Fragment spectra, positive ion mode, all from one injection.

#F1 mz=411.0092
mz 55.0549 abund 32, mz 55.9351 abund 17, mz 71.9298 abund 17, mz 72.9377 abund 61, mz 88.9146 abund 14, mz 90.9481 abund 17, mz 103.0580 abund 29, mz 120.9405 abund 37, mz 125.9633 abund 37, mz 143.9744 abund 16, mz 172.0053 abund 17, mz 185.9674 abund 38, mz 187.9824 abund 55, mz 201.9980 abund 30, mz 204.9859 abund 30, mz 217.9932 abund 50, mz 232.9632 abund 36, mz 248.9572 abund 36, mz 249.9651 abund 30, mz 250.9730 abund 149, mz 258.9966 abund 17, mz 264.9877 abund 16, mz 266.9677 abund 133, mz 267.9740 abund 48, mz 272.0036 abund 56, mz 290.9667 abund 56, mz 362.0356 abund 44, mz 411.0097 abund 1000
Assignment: Reads as inorganic or metal-containing ion. Retention time: 3.8 min.

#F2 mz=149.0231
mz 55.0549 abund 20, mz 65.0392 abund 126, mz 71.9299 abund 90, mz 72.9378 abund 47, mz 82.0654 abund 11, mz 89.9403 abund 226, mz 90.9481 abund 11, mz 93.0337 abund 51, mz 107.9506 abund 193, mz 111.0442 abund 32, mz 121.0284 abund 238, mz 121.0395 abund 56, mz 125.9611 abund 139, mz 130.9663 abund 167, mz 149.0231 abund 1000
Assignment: Reads as inorganic or metal-containing ion. Retention time: 4.1 min.

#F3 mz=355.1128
mz 69.0342 abund 239 = C4H5O+, mz 71.0498 abund 101 = C4H7O+, mz 73.0475 abund 65, mz 81.0340 abund 307 = C5H5O+, mz 84.0448 abund 59 = C4H6NO+, mz 85.0290 abund 66 = C4H5O2+, mz 91.0580 abund 205, mz 99.0445 abund 113 = C5H7O2+, mz 132.0446 abund 63 = C8H6NO+, mz 160.0631 abund 77, mz 174.0551 abund 87 = C10H8NO2+, mz 177.0418 abund 65, mz 192.0477 abund 278, mz 192.0656 abund 230 = C10H10NO3+, mz 193.0429 abund 1000, mz 203.0450 abund 190 = C10H7N2O3+, mz 221.0554 abund 872 = C10H9N2O4+, mz 285.0107 abund 75, mz 337.1028 abund 765 = C15H17N2O7+ (H2O lost), mz 355.1146 abund 657 = C15H19N2O8+ (precursor)
Assignment: Likely formula C15H18N2O8 ([M+H]+, ion C15H19N2O8+). This scan alone may not settle the call. Retention time: 4.5 min.

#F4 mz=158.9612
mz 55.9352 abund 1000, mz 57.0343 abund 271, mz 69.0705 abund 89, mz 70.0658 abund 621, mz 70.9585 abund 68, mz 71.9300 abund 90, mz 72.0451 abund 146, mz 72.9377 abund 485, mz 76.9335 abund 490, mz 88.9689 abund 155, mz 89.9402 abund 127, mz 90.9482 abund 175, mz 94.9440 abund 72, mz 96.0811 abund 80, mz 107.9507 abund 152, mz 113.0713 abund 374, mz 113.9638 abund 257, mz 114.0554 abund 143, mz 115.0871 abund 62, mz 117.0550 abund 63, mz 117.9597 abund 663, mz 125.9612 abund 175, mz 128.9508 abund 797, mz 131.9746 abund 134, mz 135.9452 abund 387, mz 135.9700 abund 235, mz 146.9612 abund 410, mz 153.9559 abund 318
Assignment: Reads as inorganic or metal-containing ion. Retention time: 4.8 min.

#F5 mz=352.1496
mz 69.0341 abund 90 = C4H5O+, mz 85.0288 abund 128 = C4H5O2+, mz 101.0600 abund 237 = C5H9O2+, mz 119.0491 abund 111 = C8H7O+, mz 122.0601 abund 120 = C7H8NO+, mz 133.0525 abund 198 = C8H7NO+•, mz 140.0707 abund 123 = C7H10NO2+, mz 146.0597 abund 184 = C9H8NO+, mz 147.0437 abund 66 = C9H7O2+, mz 149.0233 abund 252 = C8H5O3+, mz 152.0704 abund 91 = C8H10NO2+, mz 159.0700 abund 96, mz 173.0708 abund 1000 = C10H9N2O+, mz 207.0653 abund 399 = C11H11O4+, mz 208.0685 abund 71, mz 291.1333 abund 190, mz 292.1366 abund 67, mz 319.1291 abund 109
Assignment: Best ion formula, uncertain: C16H22N3O6+. Retention time: 4.8 min.
Chance of each structure for C16H18N2O6 [M+NH4]+: Cappariloside A, N#CCc1c[nH]c2cccc(OC3OC(CO)C(O)C(O)C3O)c12 (0.13) | N#CCc1c[nH]c2cc(OC3OC(CO)C(O)C(O)C3O)ccc12 (0.10) | N#CCc1cn(OC2OC(CO)C(O)C(O)C2O)c2ccccc12 (0.03) | not listed (0.74)

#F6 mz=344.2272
mz 89.0602 abund 702 = C4H9O2+ from *CCOCCO, mz 133.0859 abund 453 = C6H13O3+ from *CCOCCOCCO, mz 177.1120 abund 110 = C8H17O4+ from *CCOCCOCCOCCO, mz 327.2008 abund 1000, mz 328.2043 abund 48, mz 344.2277 abund 68 = C14H34NO8+ (precursor)
Assignment: C14H30O8, seen as [M+NH4]+; assigned to heptaethylene glycol, OCCOCCOCCOCCOCCOCCOCCO. Retention time: 4.8 min.
Chance of each structure for C14H30O8 [M+NH4]+: heptaethylene glycol, OCCOCCOCCOCCOCCOCCOCCO (0.95) | not listed (0.05)

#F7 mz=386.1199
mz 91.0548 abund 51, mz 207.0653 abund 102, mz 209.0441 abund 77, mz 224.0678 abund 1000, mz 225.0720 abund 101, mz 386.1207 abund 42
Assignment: Mass differences fit C6H10O5 to 224.0678. Fragments with one fitting formula: 91.0548 C7H7+. Retention time: 5.0 min.

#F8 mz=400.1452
mz 55.0550 abund 48 = C4H7+, mz 61.0115 abund 114 = C2H5S+, mz 82.0656 abund 53 = C5H8N+, mz 85.0288 abund 56 = C4H5O2+, mz 96.0812 abund 506 = C6H10N+, mz 97.0891 abund 53, mz 108.0811 abund 56 = C7H10N+, mz 110.0967 abund 117 = C7H12N+, mz 120.0810 abund 143 = C8H10N+, mz 122.0966 abund 152 = C8H12N+, mz 123.1047 abund 74, mz 124.1122 abund 62 = C8H14N+, mz 156.0842 abund 245 = C8H14NS+, mz 170.0997 abund 337 = C9H16NS+, mz 171.1075 abund 83, mz 181.0496 abund 116 = C9H9O4+, mz 188.1104 abund 41 = C9H18NOS+, mz 238.0928 abund 1000, mz 239.0956 abund 70, mz 367.1230 abund 44
Assignment: Likely formula C15H29NO7S2 ([M+H]+, ion C15H30NO7S2+). Retention time: 5.0 min.
Chance of each structure for C15H29NO7S2 [M+H]+: C[S+]([O-])CCCCCCCC(=NO)SC1OC(CO)C(O)C(O)C1O (in silico) (0.14) | not listed (0.86)

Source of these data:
Run type: pooled QC
Dataset: MetaboLights MTBLS1550 - GNPS Metabolomics analysis identifies metabolites associated with systemic acquired resistance in Arabidopsis
